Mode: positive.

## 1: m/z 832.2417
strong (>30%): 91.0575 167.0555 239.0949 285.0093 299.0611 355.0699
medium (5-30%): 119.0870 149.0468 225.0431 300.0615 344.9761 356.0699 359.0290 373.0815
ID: Likely siloxane background ion. Retention 6.3 min.

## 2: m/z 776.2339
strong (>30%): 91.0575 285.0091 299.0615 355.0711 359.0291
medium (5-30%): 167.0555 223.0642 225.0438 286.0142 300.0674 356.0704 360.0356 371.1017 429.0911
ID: Likely siloxane background ion. Retention 6.4 min.

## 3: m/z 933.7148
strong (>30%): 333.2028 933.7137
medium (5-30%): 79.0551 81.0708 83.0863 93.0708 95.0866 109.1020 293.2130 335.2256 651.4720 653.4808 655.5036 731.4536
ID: Tentative composition C57H98NaO8+. Retention 6.4 min.
Annotated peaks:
79.0551 C6H7+
81.0708 C6H9+
83.0863 C6H11+
93.0708 C7H9+
95.0866 C7H11+
109.1020 C8H13+
293.2130 C18H29O3+
333.2028 C18H30NaO4+
653.4808 C41H65O6+
655.5036 C43H68NaO3+
933.7137 C57H98NaO8+ precursor

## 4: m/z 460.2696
strong (>30%): 119.0857
medium (5-30%): 120.0890 135.0806
weak (<5%): 107.0864 415.2159
ID: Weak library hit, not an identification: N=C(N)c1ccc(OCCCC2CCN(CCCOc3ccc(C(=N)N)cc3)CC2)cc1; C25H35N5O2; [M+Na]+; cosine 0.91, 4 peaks. Formula: undetermined. Low-mass fragments fit 119.0857 C9H11+. Retention 6.4 min.

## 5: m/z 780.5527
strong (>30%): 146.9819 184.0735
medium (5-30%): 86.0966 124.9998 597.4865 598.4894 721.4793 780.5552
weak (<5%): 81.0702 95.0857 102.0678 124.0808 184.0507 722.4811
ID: Probably PC 36:5, C44H78NO8P, as [M+H]+. Retention 6.5 min.
Annotated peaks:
86.0966 C5H12N+
95.0857 C7H11+
124.9998 C2H6O4P+
184.0735 C5H15NO4P+
721.4793 C41H70O8P+ loss of C3H9N
780.5552 C44H79NO8P+ precursor

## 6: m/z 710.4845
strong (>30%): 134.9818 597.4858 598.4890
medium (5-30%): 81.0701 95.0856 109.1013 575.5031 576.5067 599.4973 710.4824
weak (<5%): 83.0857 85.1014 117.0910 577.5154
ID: [M+Na]+ of C38H71O8P; a weak lead is CCCCCC=CCC=CCCCCCCCCCCCC(=O)OC(COC(=O)CCCCCCCCCCC)COP(=O)(O)OC or something close to it. What was isolated is the M+1 isotope of that ion. Retention 6.5 min.

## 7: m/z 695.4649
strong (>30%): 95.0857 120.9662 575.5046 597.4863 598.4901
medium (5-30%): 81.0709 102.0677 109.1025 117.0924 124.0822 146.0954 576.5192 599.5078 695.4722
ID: C37H69NaO8P+; most likely C37H69O8P as [M+Na]+. No structure assigned. Retention 6.5 min.
Annotated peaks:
81.0709 C6H9+
95.0857 C7H11+
575.5046 C35H68NaO4+
597.4863 C37H66NaO4+ loss of H3PO4

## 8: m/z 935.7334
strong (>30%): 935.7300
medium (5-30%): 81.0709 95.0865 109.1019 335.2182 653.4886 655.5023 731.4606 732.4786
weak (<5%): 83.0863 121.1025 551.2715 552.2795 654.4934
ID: Composition C57H100NaO8+; not identified further. This scan alone may not settle the call. Retention 6.5 min.

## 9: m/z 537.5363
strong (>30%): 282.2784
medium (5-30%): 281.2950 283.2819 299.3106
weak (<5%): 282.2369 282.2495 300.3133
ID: [M+H]+ of C34H68N2O2; a weak lead is N-[2-(hexadecanoylamino)ethyl]hexadecanamide, CCCCCCCCCCCCCCCC(=O)NCCNC(=O)CCCCCCCCCCCCCCC or something close to it. Likely class: Fatty Acyls. Retention 6.6 min.
Structure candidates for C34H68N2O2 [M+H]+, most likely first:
N-[2-(hexadecanoylamino)ethyl]hexadecanamide, CCCCCCCCCCCCCCCC(=O)NCCNC(=O)CCCCCCCCCCCCCCC: 0.68
other: 0.32
Annotated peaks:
281.2950 C18H37N2+
282.2784 C18H36NO+

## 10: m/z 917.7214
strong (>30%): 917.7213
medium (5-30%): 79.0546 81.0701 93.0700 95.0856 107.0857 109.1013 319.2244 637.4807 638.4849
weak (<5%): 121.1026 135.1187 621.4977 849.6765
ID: Tentative composition C57H98NaO7+. Retention 6.6 min.
Annotated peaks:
79.0546 C6H7+
81.0701 C6H9+
93.0700 C7H9+
95.0856 C7H11+
107.0857 C8H11+
109.1013 C8H13+
319.2244 C18H32NaO3+
917.7213 C57H98NaO7+ precursor

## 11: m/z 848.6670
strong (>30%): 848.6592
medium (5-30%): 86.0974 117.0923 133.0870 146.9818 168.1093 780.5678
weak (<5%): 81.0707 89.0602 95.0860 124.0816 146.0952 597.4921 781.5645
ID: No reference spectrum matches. Formula: undetermined. Low-mass fragments fit 95.0860 C7H11+, 89.0602 C4H9O2+, 86.0974 C5H12N+, 81.0707 C6H9+. Possible markers: 86.0974 (leucine or isoleucine immonium). Retention 6.6 min.

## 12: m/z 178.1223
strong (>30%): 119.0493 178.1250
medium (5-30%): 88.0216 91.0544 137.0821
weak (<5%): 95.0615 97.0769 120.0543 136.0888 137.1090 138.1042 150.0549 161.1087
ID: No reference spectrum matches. Candidate ion formulas, none certain: C11H16NO+ (48% of fragment height). Precursor loses C3H9N to 119.0493. Low-mass fragments fit 91.0544 C7H7+. Possible markers: 91.0544 (benzyl or tropylium). Retention 6.7 min.

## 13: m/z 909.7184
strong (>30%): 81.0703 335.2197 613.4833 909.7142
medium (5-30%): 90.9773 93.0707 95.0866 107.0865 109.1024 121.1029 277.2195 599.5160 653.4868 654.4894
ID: Tentative composition C57H97O8+. Retention 6.7 min.

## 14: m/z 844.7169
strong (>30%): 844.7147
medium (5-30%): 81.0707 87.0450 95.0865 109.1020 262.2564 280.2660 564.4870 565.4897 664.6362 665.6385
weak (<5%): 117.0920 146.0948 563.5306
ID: Tentatively the lipid PA O-46:2 (C49H95O7P, [M+NH4]+). Retention 6.7 min.
Annotated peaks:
81.0707 C6H9+
87.0450 C4H7O2+
95.0865 C7H11+
109.1020 C8H13+
117.0920 C6H13O2+
844.7147 C49H99NO7P+ precursor

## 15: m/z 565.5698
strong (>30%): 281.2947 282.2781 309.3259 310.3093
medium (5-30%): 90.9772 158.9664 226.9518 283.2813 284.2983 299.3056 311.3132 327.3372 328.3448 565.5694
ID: [M+H]+ of C36H72N2O2; probably N-[2-(hexadecanoylamino)ethyl]octadecanamide, CCCCCCCCCCCCCCCCCC(=O)NCCNC(=O)CCCCCCCCCCCCCCC or a near isomer. Likely class: Fatty Acyls. Retention 6.7 min.
Structure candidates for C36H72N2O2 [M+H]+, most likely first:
N-[2-(hexadecanoylamino)ethyl]octadecanamide, CCCCCCCCCCCCCCCCCC(=O)NCCNC(=O)CCCCCCCCCCCCCCC: 0.73
other: 0.27
Annotated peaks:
281.2947 C18H37N2+
282.2781 C18H36NO+
299.3056 C18H39N2O+
309.3259 C20H41N2+
310.3093 C20H40NO+
327.3372 C20H43N2O+
565.5694 C36H73N2O2+ precursor

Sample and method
Species: Zea mays with Bacillus subtilis
MS platform: Q-Exactive
Preparation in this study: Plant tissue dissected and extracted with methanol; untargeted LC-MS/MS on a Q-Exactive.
Extract: methanol
Material: corn plant tissue
Treatment: Bacillus subtilis inoculation
Dataset: Corn-Bacillus Interaction V
